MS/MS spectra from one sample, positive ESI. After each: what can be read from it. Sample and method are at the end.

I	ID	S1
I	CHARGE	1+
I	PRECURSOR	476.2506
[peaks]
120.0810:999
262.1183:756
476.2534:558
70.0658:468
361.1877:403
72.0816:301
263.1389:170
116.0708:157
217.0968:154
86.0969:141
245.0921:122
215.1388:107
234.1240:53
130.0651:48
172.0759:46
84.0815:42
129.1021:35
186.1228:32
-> No annotation. It comes off at 2.3 min.

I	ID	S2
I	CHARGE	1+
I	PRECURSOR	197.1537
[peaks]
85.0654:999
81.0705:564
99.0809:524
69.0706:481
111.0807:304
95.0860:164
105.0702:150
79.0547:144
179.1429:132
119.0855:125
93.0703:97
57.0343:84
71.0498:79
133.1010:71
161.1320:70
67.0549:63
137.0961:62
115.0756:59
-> The ion at 99.0809 would be the monomer if this is a proton-bound dimer. It comes off at 2.3 min.

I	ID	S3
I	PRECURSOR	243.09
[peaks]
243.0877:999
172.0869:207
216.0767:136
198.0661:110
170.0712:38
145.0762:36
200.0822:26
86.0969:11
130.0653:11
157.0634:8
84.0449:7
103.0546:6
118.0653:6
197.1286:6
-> No confident match or formula. It comes off at 2.4 min.

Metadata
Source: Arthrinium phaeospermum
Instrument: Q Exactive Plus
Preparation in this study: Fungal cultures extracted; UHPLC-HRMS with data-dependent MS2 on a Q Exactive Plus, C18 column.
Method: UHPLC-HRMS ddMS2 C18 Q Exactive Plus
Data set: environmental fungi dataset 01
Repository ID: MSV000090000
